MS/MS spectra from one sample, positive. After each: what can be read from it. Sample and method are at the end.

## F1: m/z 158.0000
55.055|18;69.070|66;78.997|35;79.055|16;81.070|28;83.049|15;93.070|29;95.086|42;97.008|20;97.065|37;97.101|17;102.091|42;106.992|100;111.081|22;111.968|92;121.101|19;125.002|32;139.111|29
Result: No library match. No formula scored well. Retention 3.9 min.

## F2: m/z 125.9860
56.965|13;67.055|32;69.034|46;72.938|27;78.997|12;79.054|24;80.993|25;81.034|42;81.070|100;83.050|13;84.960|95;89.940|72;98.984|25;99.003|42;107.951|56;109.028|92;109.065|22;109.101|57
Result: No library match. No formula scored well. Retention 3.9 min.

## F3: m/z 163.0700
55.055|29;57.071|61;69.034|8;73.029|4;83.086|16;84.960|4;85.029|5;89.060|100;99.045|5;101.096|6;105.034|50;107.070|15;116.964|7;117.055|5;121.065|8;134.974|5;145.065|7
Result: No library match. No formula scored well. Fragments with one fitting formula: 107.070 C4H11O3+, 89.060 C4H9O2+, 85.029 C4H5O2+. Often a marker: 89.060 (polyethylene glycol unit); isomers are possible. Retention 4.0 min.

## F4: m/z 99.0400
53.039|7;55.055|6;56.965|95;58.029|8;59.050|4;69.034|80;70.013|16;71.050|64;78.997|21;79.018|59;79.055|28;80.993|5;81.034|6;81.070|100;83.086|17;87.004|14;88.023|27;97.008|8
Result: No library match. No formula scored well. Retention 4.0 min.

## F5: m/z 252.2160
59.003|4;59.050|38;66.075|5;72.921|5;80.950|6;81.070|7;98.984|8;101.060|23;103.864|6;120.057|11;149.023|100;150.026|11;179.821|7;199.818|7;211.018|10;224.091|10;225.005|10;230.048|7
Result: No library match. No formula scored well. Retention 4.0 min.

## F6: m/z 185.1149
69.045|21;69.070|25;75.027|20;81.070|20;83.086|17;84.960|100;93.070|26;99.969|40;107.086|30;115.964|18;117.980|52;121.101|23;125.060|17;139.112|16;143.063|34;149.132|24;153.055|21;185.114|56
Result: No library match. No formula scored well. Retention 4.0 min.

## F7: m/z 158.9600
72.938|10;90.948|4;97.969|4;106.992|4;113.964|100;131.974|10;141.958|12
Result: Likely inorganic or metal-containing ion. Retention 4.0 min.

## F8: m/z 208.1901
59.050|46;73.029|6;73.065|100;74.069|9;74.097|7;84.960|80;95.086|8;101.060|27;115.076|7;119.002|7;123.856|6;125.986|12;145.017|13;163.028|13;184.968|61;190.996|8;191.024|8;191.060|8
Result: Likely formula C10H22O3 ([M+NH4]+, ion C10H26NO3+). Some main peaks are unassigned, so the spectrum may be mixed. Retention 4.0 min.

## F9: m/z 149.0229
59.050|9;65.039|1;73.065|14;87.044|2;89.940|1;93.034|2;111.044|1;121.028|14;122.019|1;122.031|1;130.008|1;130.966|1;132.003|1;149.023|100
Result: The ion is C8H5O3+. A better scan would help confirm this. Retention 4.0 min.

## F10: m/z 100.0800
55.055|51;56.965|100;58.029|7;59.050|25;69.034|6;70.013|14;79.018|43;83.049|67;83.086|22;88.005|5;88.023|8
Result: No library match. No formula scored well. Retention 4.0 min.

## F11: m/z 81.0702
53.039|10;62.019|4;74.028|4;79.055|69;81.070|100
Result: Best ion formula, uncertain: C6H9+. Retention 4.0 min.

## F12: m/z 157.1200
55.055|21 [C4H7+];69.070|80 [C5H9+];78.998|46;81.070|34 [C6H9+];93.070|47 [C7H9+];95.086|39 [C7H11+];97.065|61 [C6H9O+];97.102|36 [C7H13+];102.092|35;106.992|100;111.081|51 [C7H11O+];111.117|22 [C8H15+];111.968|98;115.964|23;121.101|48 [C9H13+];125.002|33;139.075|36;139.111|59 [C9H15O+]
Result: The ion is C9H17O2+. Retention 4.0 min.

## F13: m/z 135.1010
69.034|6 [C4H5O+];73.065|100 [C4H9O+ (*CCOCC)];89.060|21 [C4H9O2+]
Result: Likely 2-(2-Ethoxyethoxy)ethanol, CCOCCOCCO (C6H14O3, [M+H]+). Class: Organooxygen compounds. Retention 4.1 min.
Ranked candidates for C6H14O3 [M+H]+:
  0.80 2-(2-Ethoxyethoxy)ethanol, CCOCCOCCO
  0.20 not listed

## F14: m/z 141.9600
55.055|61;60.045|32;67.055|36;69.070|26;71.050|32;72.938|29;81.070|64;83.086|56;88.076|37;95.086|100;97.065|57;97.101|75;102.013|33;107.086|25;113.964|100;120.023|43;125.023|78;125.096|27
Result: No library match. No formula scored well. Retention 4.1 min.

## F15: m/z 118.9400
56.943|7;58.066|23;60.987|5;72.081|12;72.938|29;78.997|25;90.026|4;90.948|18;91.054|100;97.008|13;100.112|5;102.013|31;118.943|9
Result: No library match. No formula scored well. Retention 4.1 min.

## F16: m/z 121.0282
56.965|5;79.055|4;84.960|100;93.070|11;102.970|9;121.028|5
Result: Probably not a sample metabolite as such: calcium adduct ion, CaCH9N2O2+. Retention 4.1 min.

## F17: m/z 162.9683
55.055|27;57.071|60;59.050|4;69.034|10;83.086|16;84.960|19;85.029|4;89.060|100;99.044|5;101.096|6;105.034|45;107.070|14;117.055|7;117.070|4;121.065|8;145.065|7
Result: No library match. No formula scored well. Retention 4.1 min.

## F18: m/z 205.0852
57.070|10 [C4H9+];87.044|17 [C4H7O2+];113.964|6;149.023|100 [C8H5O3+];150.027|6;163.940|17
Result: The ion is C12H13O3+. A better scan would help confirm this. Retention 4.1 min.
Ranked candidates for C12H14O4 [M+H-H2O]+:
  0.38 Monobutyl phthalate, CCCCOC(=O)c1ccccc1C(=O)O
  0.09 Diethyl phthalate, CCOC(=O)c1ccccc1C(=O)OCC
  0.53 not listed

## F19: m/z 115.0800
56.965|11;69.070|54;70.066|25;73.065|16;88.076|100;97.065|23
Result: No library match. No formula scored well. Retention 4.1 min.

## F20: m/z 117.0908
56.965|10;58.066|25;59.050|100 [C3H7O+];69.034|53 [C4H5O+];71.050|38 [C4H7O+];71.069|11;72.045|23;73.029|17 [C3H5O2+];73.065|34 [C4H9O+];75.027|92;88.076|10;89.060|69 [C4H9O2+];89.079|47;93.037|37;98.984|9;99.044|36;100.112|19;117.091|38 [precursor]
Result: Best ion formula, uncertain: C6H13O2+. Retention 4.1 min.

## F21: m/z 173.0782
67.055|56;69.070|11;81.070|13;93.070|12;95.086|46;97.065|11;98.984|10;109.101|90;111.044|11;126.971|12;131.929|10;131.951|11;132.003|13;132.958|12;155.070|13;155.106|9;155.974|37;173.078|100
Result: Best ion formula, uncertain: C6H14NaO4+. This spectrum alone may not be enough to confirm it. Retention 4.1 min.

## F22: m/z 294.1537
115.039|19 [C5H7O3+];129.018|17 [C5H5O4+];133.050|7 [C5H9O4+];157.049|100 [C7H9O4+];171.138|7 [C10H19O2+]
Result: Likely Triethyl citrate, CCOC(=O)CC(O)(CC(=O)OCC)C(=O)OCC (C12H20O7, [M+NH4]+). Class: Carboxylic acids and derivatives. Retention 4.1 min.
Ranked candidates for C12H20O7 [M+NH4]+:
  0.88 Triethyl citrate, CCOC(=O)CC(O)(CC(=O)OCC)C(=O)OCC
  0.12 not listed

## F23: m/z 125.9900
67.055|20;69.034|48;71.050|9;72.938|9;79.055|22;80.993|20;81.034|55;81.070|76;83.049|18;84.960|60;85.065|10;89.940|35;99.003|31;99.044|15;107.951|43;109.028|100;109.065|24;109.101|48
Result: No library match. No formula scored well. Retention 4.1 min.

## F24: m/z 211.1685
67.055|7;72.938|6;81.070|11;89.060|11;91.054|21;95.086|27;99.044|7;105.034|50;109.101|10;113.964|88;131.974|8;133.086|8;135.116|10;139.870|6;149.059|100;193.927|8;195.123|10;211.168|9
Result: Likely formula C13H22O2 ([M+H]+, ion C13H23O2+). Some main peaks are unassigned, so the spectrum may be mixed. Retention 4.1 min.

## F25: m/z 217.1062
55.055|4 [C4H7+];69.070|100 [C5H9+];83.050|10 [C5H7O+];89.060|18 [C4H9O2+];101.060|4 [C5H9O2+];111.044|37 [C6H7O2+];111.117|68 [C8H15+];129.070|8;148.989|4;155.070|58 [C8H11O3+];173.080|58 [C8H13O4+];176.984|10;183.101|15;217.105|59 [precursor]
Result: Likely formula C10H16O5 ([M+H]+, ion C10H17O5+). Retention 4.2 min.
Ranked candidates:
  0.30 Lactone G (AA-DEG), O=C1CCCCC(=O)OCCOCCO1 as [M+H]+
  0.10 bis(2-hydroxyethyl) hexanedioate, O=C(CCCCC(=O)OCCO)OCCO as [M+H-H2O]+
  0.03 6-[2-(2-hydroxyethoxy)ethoxy]-6-oxohexanoic acid, O=C(O)CCCCC(=O)OCCOCCO as [M+H-H2O]+
  0.57 not listed

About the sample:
Organisms in the study include: Bacteria, Fungi
Acquired on: Q Exactive Plus
Preparation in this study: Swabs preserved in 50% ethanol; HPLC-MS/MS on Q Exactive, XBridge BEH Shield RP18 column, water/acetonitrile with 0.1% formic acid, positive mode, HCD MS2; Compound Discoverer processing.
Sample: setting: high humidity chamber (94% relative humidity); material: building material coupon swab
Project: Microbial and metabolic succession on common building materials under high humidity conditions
Tags: metabolomics, built environment
